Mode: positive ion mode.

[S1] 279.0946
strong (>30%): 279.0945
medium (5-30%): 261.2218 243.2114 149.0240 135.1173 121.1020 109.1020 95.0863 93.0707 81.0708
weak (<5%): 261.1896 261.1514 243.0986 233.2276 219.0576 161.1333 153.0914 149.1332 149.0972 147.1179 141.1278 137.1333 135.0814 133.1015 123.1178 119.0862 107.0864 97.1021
Tentative composition C18H16OP+. The spectrum may be mixed. It comes off at 0.9 min. CE 25.

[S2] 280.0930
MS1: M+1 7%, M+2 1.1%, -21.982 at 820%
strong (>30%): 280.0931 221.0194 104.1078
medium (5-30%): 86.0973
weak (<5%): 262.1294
[M+Na]+ of C8H20NO6P: Glycero-3-phosphocholine, C[N+](C)(C)CCOP(=O)([O-])OCC(O)CO. It comes off at 0.9 min. CE 25.

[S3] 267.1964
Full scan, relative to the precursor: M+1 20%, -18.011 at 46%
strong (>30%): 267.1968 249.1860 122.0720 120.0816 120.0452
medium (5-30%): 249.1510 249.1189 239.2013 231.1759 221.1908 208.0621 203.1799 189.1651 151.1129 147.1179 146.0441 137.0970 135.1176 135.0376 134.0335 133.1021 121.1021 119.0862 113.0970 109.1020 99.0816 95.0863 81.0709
Neutral losses: H2O to 249.1860, CO to 239.2013, CH2O2 to 221.1908. Low-mass fragments fit 151.1129 C10H15O+, 147.1179 C11H15+, 137.0970 C9H13O+, 135.1176 C10H15+, 133.1021 C10H13+, 121.1021 C9H13+, 119.0862 C9H11+, 113.0970 C7H13O+, 109.1020 C8H13+, 99.0816 C6H11O+, 95.0863 C7H11+, 81.0709 C6H9+. No formula scored well. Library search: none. It comes off at 0.9 min. CE 25.

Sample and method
Source: Mus musculus
MS platform: Thermo Q Exactive Plus Orbitrap
Sample metadata: time: 16 weeks; material: liver; genotype: wild type; treatment: normal diet; method: positive mode, reversed phase C18; chromatography: Reversed phase; ACQUITY UPLC CSH C18 (100 x 2.1mm,1.7um)
Dataset: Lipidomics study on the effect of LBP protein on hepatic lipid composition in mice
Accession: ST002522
